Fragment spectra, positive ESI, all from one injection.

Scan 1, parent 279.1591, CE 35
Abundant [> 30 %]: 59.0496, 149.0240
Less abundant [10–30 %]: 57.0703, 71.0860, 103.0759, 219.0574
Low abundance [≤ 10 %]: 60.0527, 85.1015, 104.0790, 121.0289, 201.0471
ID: Formula candidates: C16H23O4+, score 0.87. If right, neutral C16H22O4, [M+H]+. Assuming C16H23O4+: peaks explained: 149.0240 C8H5O3+, 121.0289 C7H5O2+, 103.0759 C5H11O2+, 85.1015 C6H13+, 71.0860 C5H11+, 59.0496 C3H7O+, 57.0703 C4H9+. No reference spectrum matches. The spectrum may be mixed. Retention time: 13.3 min.

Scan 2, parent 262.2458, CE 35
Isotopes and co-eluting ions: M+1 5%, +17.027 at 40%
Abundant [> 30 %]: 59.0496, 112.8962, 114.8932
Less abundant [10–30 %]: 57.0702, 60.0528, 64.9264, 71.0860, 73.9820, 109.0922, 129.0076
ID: Composition C15H33O3+; not identified further. The selected precursor is its M+1 isotope peak. Retention time: 13.3 min.

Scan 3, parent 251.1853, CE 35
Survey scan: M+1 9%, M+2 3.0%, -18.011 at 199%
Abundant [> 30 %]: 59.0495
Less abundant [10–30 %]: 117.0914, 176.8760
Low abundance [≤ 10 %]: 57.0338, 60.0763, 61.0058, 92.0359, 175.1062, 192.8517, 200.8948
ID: [M+H]+ of C12H26O5; best candidate, uncertain: Tetrapropylene glycol, CC(O)COC(C)COC(C)COC(C)CO. This scan alone may not settle the call. (p = 0.63). Retention time: 13.3 min.
Fragment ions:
- 117.0914 C6H13O2+
- 59.0495 C3H7O+
- 57.0338 C3H5O+
Structure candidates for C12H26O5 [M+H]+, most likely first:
- Tetrapropylene glycol, CC(O)COC(C)COC(C)COC(C)CO (0.63)
- CC(O)COC(C)COCC(C)OCC(C)O (0.05)
- not listed (0.32)

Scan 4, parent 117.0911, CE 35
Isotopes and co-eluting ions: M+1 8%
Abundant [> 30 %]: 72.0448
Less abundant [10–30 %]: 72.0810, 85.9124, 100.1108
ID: Likely formula C6H12O2 ([M+H]+, ion C6H13O2+). Some main peaks are unassigned, so the spectrum may be mixed. Retention time: 13.3 min.

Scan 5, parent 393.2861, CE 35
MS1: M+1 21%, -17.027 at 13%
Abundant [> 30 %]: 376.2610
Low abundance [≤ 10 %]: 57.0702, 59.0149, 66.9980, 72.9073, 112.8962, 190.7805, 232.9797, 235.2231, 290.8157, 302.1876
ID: [M+NH4]+ of C21H33N3O3; best candidate, uncertain: CC(C)(C)C(=O)Nc1cc(NC(=O)C(C)(C)C)cc(NC(=O)C(C)(C)C)c1. This scan alone may not settle the call. (p = 0.55). Retention time: 13.4 min.
Fragment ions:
- 376.2610 C21H34N3O3+ (loss of NH3)
- 57.0702 C4H9+
Structure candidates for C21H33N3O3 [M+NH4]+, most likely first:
- CC(C)(C)C(=O)Nc1cc(NC(=O)C(C)(C)C)cc(NC(=O)C(C)(C)C)c1 (0.55)
- not listed (0.45)

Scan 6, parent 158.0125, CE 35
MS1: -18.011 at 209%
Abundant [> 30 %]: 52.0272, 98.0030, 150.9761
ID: Likely inorganic or metal-containing ion. This scan alone may not settle the call. (p = 0.78). Retention time: 13.4 min.

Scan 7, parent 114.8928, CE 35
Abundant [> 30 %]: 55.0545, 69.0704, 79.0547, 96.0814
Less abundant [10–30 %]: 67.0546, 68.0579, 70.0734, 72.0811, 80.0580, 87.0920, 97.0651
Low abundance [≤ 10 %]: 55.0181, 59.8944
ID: No confident formula. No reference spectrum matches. The spectrum may be mixed. Retention time: 13.4 min.

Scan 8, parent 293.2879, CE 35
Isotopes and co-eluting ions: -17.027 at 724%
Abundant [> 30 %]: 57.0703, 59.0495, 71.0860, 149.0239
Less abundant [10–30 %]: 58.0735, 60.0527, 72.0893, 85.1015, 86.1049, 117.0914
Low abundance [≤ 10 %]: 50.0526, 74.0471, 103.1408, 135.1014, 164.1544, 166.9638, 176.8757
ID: Likely formula C16H34O3 ([M+NH4]+, ion C16H38NO3+). The selected precursor is its M+1 isotope peak. (p = 0.89). Retention time: 13.4 min.

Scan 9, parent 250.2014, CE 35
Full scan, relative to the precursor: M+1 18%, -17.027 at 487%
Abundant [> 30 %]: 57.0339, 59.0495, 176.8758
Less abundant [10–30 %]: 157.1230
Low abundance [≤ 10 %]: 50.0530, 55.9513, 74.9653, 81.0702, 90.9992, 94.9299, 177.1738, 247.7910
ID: Tentative composition C12H28NO4+. Another ion of the same compound would help confirm this. (p = 0.86). Retention time: 13.4 min.
Fragment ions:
- 157.1230 C9H17O2+ (loss of C3H11NO2)
- 81.0702 C6H9+
- 59.0495 C3H7O+
- 57.0339 C3H5O+

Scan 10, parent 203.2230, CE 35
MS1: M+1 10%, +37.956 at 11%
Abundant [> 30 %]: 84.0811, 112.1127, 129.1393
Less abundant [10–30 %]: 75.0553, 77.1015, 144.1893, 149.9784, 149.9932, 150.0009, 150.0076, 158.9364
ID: Composition C10H27N4+; not identified further. This scan alone may not settle the call. Some main peaks are unassigned, so the spectrum may be mixed. Retention time: 13.4 min.

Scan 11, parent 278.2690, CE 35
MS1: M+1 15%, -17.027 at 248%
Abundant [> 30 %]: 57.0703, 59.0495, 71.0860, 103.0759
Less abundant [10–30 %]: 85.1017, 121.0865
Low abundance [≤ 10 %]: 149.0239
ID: [M+NH4]+ of C15H32O3; a weak lead is 1-[2-(2-methoxyethoxy)ethoxy]decane, CCCCCCCCCCOCCOCCOC or something close to it. (p = 0.52). Retention time: 13.4 min.
Fragment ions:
- 121.0865 C5H13O3+
- 103.0759 C5H11O2+
- 85.1017 C6H13+
- 71.0860 C5H11+
- 59.0495 C3H7O+
- 57.0703 C4H9+
Structure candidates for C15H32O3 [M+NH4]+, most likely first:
- 1-[2-(2-methoxyethoxy)ethoxy]decane, CCCCCCCCCCOCCOCCOC (0.52)
- 2-(1-decoxypropan-2-yloxy)ethanol, CCCCCCCCCCOCC(C)OCCO (0.04)
- not listed (0.44)

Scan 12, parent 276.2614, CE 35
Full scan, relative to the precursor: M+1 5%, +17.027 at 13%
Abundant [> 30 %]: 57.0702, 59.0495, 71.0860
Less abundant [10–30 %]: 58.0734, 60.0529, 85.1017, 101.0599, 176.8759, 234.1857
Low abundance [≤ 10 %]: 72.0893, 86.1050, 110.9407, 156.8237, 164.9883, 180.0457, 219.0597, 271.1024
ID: Likely formula C16H34O3 ([M+H]+, ion C16H35O3+). The selected precursor is its M+1 isotope peak. (p = 0.92). Retention time: 13.4 min.

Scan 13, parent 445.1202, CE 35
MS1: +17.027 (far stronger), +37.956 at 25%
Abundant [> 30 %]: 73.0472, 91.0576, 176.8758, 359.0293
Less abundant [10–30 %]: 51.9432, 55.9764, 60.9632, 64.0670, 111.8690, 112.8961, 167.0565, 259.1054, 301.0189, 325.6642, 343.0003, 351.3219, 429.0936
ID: Tentative composition C20H26KN2O5S+. Some main peaks are unassigned, so the spectrum may be mixed. Retention time: 13.4 min.

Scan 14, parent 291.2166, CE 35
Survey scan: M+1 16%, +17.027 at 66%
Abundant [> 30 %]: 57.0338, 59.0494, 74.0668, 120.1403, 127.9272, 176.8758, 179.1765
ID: Tentative composition C15H31O5+. Some main peaks are unassigned, so the spectrum may be mixed. Retention time: 13.4 min.

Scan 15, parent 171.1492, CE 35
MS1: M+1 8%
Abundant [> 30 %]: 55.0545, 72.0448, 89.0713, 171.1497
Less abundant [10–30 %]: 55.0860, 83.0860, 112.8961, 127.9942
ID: [M+H]+ of C9H18N2O; best candidate, uncertain: 3-Cyclohexyl-1,1-dimethylurea, CN(C)C(=O)NC1CCCCC1. (p = 0.59). Retention time: 13.4 min.
Fragment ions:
- 171.1497 C9H19N2O+ precursor
- 89.0713 C3H9N2O+ (loss of C6H10)
- 83.0860 C6H11+ (loss of C3H8N2O)
- 72.0448 C3H6NO+ (loss of C6H13N)
- 55.0545 C4H7+
Structure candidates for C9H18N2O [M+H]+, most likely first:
- 3-Cyclohexyl-1,1-dimethylurea, CN(C)C(=O)NC1CCCCC1 (0.59)
- N,N,4,4,6-pentamethyl-5,6-dihydro-1,3-oxazin-2-amine, CC1CC(C)(C)N=C(N(C)C)O1 (0.05)
- not listed (0.36)

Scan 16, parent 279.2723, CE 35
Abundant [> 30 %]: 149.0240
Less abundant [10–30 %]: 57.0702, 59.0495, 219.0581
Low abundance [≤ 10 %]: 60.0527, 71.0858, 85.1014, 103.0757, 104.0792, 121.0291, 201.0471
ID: Composition C15H36NO3+; not identified further. The selected precursor is its M+1 isotope peak. The spectrum may be mixed. Retention time: 13.4 min.

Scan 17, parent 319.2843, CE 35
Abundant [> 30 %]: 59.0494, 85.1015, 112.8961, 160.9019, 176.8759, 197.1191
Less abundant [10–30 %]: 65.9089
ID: Tentative composition C18H39O4+. Another ion of the same compound would help confirm this. Some main peaks are unassigned, so the spectrum may be mixed. The spectrum may be mixed. Retention time: 13.4 min.

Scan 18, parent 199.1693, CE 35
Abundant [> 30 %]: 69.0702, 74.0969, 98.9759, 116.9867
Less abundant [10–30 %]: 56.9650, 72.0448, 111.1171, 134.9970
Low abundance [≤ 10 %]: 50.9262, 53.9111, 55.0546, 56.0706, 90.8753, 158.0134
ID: Tentative composition C12H23O2+. Some main peaks are unassigned, so the spectrum may be mixed. The spectrum may be mixed. Retention time: 13.4 min.

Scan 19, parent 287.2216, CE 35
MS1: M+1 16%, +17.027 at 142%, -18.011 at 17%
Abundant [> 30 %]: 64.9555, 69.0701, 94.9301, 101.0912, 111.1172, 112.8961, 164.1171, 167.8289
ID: Tentative composition C16H31O4+. This scan alone may not settle the call. Some main peaks are unassigned, so the spectrum may be mixed. Retention time: 13.4 min.

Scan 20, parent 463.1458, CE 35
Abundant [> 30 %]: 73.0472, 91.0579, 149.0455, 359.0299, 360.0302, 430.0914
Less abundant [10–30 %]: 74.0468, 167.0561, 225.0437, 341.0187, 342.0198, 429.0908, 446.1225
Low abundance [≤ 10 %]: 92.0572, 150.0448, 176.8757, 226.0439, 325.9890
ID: Likely siloxane background ion. (p = 0.95). Retention time: 13.4 min.

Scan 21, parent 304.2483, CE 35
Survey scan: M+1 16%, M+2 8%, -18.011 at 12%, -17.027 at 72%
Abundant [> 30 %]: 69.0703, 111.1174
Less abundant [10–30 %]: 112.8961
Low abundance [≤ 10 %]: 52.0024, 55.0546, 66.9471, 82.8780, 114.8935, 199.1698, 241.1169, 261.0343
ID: [M+NH4]+ of C16H30O4, probably 2,2,4-Trimethyl-1,3-pentadienol diisobutyrate, CC(C)C(=O)OCC(C)(C)C(OC(=O)C(C)C)C(C)C. Class: Carboxylic acids and derivatives. (p = 0.90). Retention time: 13.4 min.
Fragment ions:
- 199.1698 C12H23O2+
- 111.1174 C8H15+
- 69.0703 C5H9+
- 55.0546 C4H7+
Structure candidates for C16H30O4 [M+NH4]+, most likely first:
- 2,2,4-Trimethyl-1,3-pentadienol diisobutyrate, CC(C)C(=O)OCC(C)(C)C(OC(=O)C(C)C)C(C)C (0.90)
- not listed (0.10)

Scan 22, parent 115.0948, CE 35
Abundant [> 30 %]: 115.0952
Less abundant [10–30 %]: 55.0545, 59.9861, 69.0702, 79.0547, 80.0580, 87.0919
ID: Composition C6H12NO+; not identified further. The selected precursor is its M+1 isotope peak. (p = 0.98) The spectrum may be mixed. Retention time: 13.4 min.

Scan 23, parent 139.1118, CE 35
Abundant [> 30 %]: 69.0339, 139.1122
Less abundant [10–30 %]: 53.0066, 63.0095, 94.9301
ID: Likely formula C9H14O ([M+H]+, ion C9H15O+). (p = 0.73). Retention time: 13.4 min.
Fragment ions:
- 139.1122 C9H15O+ precursor
- 69.0339 C4H5O+ (loss of C5H10)
Structure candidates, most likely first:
- Isophorone, CC1=CC(=O)CC(C)(C)C1 as [M+H]+ (0.16)
- CC=CC(=O)CC(O)CCC as [M+H-H2O]+ (in silico) (0.04)
- not listed (0.80)

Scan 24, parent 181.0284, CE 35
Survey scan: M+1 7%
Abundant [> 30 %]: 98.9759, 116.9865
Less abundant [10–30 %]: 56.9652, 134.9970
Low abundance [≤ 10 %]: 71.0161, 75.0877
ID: Likely inorganic or metal-containing ion. (p = 0.80). Retention time: 13.4 min.

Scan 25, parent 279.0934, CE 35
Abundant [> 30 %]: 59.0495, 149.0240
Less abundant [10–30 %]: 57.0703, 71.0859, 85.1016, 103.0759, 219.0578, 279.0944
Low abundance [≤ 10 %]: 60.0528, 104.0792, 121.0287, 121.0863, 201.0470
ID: Tentative composition C18H16OP+. Some main peaks are unassigned, so the spectrum may be mixed. The spectrum may be mixed. Retention time: 13.4 min.

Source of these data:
Sample origin: Vibrio cholerae
Mass spectrometer: Thermo Fusion Orbitrap
Method: hilic pos
Strain: N16961 background
Material: bacterial cells
This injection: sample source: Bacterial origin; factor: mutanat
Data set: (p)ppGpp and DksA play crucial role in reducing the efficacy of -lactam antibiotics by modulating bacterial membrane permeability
